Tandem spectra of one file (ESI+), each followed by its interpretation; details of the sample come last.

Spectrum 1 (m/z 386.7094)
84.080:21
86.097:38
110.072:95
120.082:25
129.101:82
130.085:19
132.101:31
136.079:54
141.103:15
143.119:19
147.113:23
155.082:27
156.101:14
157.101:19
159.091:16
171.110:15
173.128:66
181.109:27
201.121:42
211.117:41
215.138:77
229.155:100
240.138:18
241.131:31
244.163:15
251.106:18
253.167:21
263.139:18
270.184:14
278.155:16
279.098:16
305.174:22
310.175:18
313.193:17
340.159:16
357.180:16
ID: Small ions: 173.128 C8H17N2O2+, 159.091 C10H11N2+, 157.101 C12H13+, 147.113 C6H15N2O2+, 132.101 C6H14NO2+, 86.097 C5H12N+. Formula: undetermined. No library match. Retention 3.2 min.

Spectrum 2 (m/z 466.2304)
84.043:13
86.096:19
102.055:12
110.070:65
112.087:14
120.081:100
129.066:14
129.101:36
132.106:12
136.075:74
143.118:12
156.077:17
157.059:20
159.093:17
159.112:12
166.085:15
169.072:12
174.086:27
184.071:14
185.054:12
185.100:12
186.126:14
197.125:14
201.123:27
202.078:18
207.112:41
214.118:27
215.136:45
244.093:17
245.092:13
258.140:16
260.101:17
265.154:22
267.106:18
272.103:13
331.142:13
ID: Ion formula probably C21H32N5O7+. A better scan would help confirm this. Retention 3.2 min.
Assigned peaks: 265.154 C14H21N2O3+ | 260.101 C13H14N3O3+ | 258.140 C6H20N5O6+ | 245.092 C13H13N2O3+ | 244.093 C9H14N3O5+ | 214.118 C9H16N3O3+ | 207.112 C11H15N2O2+ | 201.123 C9H17N2O3+ | 197.125 C5H17N4O4+ | 185.054 C5H7N5O3+• | 169.072 C6H9N4O2+ | 166.085 C9H12NO2+ | 159.112 C7H15N2O2+ | 156.077 C6H10N3O2+ | 143.118 C7H15N2O+ | 136.075 C8H10NO+ | 129.066 C5H9N2O2+ | 120.081 C8H10N+ | 112.087 C5H10N3+ | 110.070 C5H8N3+ | 102.055 C4H8NO2+ | 86.096 C5H12N+
Chance of each structure for C21H31N5O7 [M+H]+: CC(C)C(NC(=O)C(Cc1ccccc1)NC(=O)C(CO)NC(=O)C(N)CC(N)=O)C(=O)O (in silico), p=10% | not listed, p=90%

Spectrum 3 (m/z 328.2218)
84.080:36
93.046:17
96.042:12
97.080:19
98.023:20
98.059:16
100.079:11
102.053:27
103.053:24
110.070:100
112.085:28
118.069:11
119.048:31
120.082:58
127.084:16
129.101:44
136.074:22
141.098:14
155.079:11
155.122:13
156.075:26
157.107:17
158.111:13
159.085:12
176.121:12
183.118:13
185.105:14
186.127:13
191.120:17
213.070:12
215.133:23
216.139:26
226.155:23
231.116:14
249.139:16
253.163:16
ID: Composition C16H30N3O4+; not identified further. A better scan would help confirm this. Retention 3.2 min.

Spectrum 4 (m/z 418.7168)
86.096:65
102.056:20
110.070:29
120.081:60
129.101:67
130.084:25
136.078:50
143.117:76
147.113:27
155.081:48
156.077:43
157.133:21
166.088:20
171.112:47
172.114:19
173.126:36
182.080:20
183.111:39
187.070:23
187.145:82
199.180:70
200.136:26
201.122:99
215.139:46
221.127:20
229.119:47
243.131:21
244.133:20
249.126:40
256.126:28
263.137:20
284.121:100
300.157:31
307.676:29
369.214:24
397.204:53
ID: Small ions: 171.112 C8H15N2O2+, 157.133 C8H17N2O+, 143.117 C7H15N2O+, 120.081 C8H10N+, 86.096 C5H12N+. Formula: undetermined. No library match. Retention 3.3 min.

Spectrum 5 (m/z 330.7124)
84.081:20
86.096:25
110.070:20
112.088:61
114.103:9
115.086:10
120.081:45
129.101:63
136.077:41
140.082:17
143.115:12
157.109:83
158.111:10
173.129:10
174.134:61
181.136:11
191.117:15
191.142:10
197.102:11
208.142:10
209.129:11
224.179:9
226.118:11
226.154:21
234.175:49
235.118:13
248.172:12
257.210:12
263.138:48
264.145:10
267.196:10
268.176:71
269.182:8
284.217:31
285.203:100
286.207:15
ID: Small ions: 120.081 C8H10N+, 115.086 C5H11N2O+, 86.096 C5H12N+. Formula: undetermined. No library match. Retention 3.3 min.

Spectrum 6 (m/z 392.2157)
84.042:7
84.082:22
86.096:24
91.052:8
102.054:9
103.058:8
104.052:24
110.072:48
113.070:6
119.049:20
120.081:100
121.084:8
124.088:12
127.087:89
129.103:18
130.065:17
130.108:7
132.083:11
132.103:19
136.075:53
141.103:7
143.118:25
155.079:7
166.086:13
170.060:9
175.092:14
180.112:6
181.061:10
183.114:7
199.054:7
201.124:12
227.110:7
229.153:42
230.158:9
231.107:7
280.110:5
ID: [M+H]+ of C20H29N3O5; a weak lead is Tyr-Ile-Pro, CCC(C)C(NC(=O)C(N)Cc1ccc(O)cc1)C(=O)N1CCCC1C(=O)O or something close to it. Class: Carboxylic acids and derivatives. A better scan would help confirm this. Retention 3.3 min.
Assigned peaks: 181.061 C8H9N2O3+ | 180.112 C9H14N3O+ | 170.060 C11H8NO+ | 166.086 C9H12NO2+ | 143.118 C7H15N2O+ | 141.103 C7H13N2O+ | 136.075 C8H10NO+ | 130.065 C9H8N+ | 127.087 C6H11N2O+ | 120.081 C8H10N+ | 119.049 C8H7O+ | 110.072 C5H8N3+ | 102.054 C4H8NO2+ | 86.096 C5H12N+
Chance of each structure for C20H29N3O5 [M+H]+: Tyr-Ile-Pro, CCC(C)C(NC(=O)C(N)Cc1ccc(O)cc1)C(=O)N1CCCC1C(=O)O, p=13% | Leu-Tyr-Pro, CC(C)CC(N)C(=O)NC(Cc1ccc(O)cc1)C(=O)N1CCCC1C(=O)O, p=10% | Tyr-Leu-Pro, CC(C)CC(NC(=O)C(N)Cc1ccc(O)cc1)C(=O)N1CCCC1C(=O)O, p=7% | Ile-Tyr-Pro, CCC(C)C(N)C(=O)NC(Cc1ccc(O)cc1)C(=O)N1CCCC1C(=O)O, p=3% | not listed, p=67%

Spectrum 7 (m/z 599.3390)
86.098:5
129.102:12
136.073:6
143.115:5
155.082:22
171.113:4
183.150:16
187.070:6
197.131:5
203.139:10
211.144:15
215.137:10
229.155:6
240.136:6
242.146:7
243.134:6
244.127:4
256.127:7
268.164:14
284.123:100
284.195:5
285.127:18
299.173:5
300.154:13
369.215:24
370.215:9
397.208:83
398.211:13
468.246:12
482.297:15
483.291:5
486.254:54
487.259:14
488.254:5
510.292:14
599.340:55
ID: Likely formula C27H46N6O9 ([M+H]+, ion C27H47N6O9+). Retention 3.3 min.
Assigned peaks: 599.340 C27H47N6O9+ precursor | 510.292 C24H40N5O7+ (loss of C3H7NO2) | 486.254 C21H36N5O8+ | 483.291 C22H39N6O6+ | 482.297 C23H40N5O6+ | 397.208 C18H29N4O6+ | 369.215 C19H31NO6+• | 300.154 C13H22N3O5+ | 284.195 C14H26N3O3+ | 284.123 C12H18N3O5+ | 268.164 C13H22N3O3+ | 242.146 C6H20N5O5+ | 229.155 C11H21N2O3+ | 211.144 C11H19N2O2+ | 203.139 C9H19N2O3+ | 187.070 C7H11N2O4+ | 171.113 C8H15N2O2+ | 155.082 C7H11N2O2+ | 129.102 C6H13N2O+

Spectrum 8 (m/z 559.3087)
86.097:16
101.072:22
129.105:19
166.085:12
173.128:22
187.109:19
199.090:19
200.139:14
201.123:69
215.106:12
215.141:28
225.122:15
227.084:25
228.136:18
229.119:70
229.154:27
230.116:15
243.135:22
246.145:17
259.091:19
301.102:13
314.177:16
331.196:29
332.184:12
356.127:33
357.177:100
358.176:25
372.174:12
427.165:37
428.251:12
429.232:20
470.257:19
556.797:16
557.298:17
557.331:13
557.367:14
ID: Ion formula probably C24H43N6O9+. A better scan would help confirm this. Retention 3.3 min.
Assigned peaks: 429.232 C19H33N4O7+ | 357.177 C15H25N4O6+ | 332.184 C19H26NO4+ | 331.196 C14H27N4O5+ | 259.091 C10H15N2O6+ | 246.145 C10H20N3O4+ | 243.135 C12H15N6+ | 230.116 C14H16NO2+ | 229.154 C11H21N2O3+ | 229.119 C11H13N6+ | 225.122 C11H17N2O3+ | 215.141 C13H17N3+• | 215.106 C14H15O2+ | 201.123 C9H17N2O3+ | 200.139 C9H18N3O2+ | 173.128 C8H17N2O2+ | 86.097 C5H12N+

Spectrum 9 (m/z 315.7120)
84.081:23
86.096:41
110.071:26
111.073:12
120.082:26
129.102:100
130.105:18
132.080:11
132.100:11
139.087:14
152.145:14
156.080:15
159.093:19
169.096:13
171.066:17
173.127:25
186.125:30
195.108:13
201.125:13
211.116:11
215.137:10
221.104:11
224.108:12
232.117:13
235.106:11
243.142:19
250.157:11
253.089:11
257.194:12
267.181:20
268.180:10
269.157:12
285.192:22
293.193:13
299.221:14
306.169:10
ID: Small ions: 110.071 C5H8N3+, 86.096 C5H12N+, 84.081 C5H10N+. Formula: undetermined. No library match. Retention 3.3 min.

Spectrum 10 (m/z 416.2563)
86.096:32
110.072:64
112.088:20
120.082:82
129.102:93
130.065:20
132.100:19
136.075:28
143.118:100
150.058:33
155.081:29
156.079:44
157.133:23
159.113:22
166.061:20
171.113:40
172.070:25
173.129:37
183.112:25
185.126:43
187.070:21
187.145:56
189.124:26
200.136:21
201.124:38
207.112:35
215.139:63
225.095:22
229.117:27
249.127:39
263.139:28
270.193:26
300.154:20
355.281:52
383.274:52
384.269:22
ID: Small ions: 171.113 C8H15N2O2+, 157.133 C8H17N2O+, 143.118 C7H15N2O+, 136.075 C8H10NO+, 130.065 C9H8N+, 129.102 C6H13N2O+, 86.096 C5H12N+. Formula: undetermined. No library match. Retention 3.3 min.

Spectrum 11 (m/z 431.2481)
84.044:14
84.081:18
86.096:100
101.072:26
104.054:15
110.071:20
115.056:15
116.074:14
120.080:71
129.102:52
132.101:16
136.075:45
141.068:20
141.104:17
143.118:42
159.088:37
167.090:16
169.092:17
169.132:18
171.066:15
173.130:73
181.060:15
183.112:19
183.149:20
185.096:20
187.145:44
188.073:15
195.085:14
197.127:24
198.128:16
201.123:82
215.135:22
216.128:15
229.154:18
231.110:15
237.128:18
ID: Small ions: 171.066 C9H7N4+, 143.118 C7H15N2O+, 136.075 C8H10NO+, 129.102 C6H13N2O+, 120.080 C8H10N+, 110.071 C5H8N3+, 86.096 C5H12N+, 84.081 C5H10N+, 84.044 C4H6NO+. Formula: undetermined. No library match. Retention 3.4 min.

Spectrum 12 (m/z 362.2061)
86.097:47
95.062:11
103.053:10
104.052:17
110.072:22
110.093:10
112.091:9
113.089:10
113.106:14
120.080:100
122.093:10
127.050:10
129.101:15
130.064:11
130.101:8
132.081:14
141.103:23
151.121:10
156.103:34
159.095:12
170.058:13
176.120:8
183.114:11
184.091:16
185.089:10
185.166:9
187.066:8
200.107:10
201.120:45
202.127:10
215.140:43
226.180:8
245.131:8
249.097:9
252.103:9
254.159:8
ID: Likely formula C19H27N3O4 ([M+H]+, ion C19H28N3O4+). Retention 3.4 min.

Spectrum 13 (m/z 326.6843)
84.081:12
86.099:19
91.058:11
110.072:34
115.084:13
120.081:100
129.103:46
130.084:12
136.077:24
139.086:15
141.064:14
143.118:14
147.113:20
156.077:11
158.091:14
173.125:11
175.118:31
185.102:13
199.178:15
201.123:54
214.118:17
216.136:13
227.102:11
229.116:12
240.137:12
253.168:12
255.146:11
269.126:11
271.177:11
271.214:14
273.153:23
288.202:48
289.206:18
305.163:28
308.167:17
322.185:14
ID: Small ions: 120.081 C8H10N+, 84.081 C5H10N+. Formula: undetermined. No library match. Retention 3.4 min.

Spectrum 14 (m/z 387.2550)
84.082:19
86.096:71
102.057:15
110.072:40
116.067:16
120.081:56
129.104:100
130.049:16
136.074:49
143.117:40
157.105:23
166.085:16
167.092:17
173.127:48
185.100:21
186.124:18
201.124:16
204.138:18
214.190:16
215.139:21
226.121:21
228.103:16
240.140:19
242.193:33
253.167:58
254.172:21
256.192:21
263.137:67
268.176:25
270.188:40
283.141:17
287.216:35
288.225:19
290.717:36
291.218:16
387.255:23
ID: Small ions: 130.049 C5H8NO3+, 120.081 C8H10N+, 86.096 C5H12N+. Formula: undetermined. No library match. Retention 3.4 min.

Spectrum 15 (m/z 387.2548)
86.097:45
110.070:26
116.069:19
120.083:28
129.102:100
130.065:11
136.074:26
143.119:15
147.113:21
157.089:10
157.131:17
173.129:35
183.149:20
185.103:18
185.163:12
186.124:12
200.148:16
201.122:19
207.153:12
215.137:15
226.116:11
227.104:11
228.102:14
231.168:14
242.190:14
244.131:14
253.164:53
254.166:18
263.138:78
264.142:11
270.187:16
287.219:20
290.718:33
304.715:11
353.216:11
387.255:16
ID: Small ions: 130.065 C9H8N+, 129.102 C6H13N2O+, 86.097 C5H12N+. Formula: undetermined. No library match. Retention 3.4 min.

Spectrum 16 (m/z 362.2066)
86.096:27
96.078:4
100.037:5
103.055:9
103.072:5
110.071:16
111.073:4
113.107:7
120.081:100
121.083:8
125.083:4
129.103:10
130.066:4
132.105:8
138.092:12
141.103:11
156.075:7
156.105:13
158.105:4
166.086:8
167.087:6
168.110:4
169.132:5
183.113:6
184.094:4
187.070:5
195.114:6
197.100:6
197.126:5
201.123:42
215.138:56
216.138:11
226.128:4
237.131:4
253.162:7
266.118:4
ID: Likely formula C19H27N3O4 ([M+H]+, ion C19H28N3O4+). A better scan would help confirm this. Retention 3.4 min.
Assigned peaks: 216.138 C14H18NO+ | 215.138 C10H19N2O3+ | 201.123 C9H17N2O3+ | 187.070 C7H11N2O4+ | 183.113 C9H15N2O2+ | 169.132 C9H17N2O+ | 166.086 C9H12NO2+ | 138.092 C8H12NO+ | 130.066 C9H8N+ | 129.103 C6H13N2O+ | 120.081 C8H10N+ | 113.107 C6H13N2+ | 110.071 C5H8N3+ | 103.055 C8H7+ | 86.096 C5H12N+

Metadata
Organism or sample type: Homo sapiens
Mass spectrometer: maXis
Material: sputum
Extract: ethyl acetate and methanol
Method: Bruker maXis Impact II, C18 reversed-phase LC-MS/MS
Clinical group: cystic fibrosis
Dataset: Longitudinal CF Sputum Samples
MassIVE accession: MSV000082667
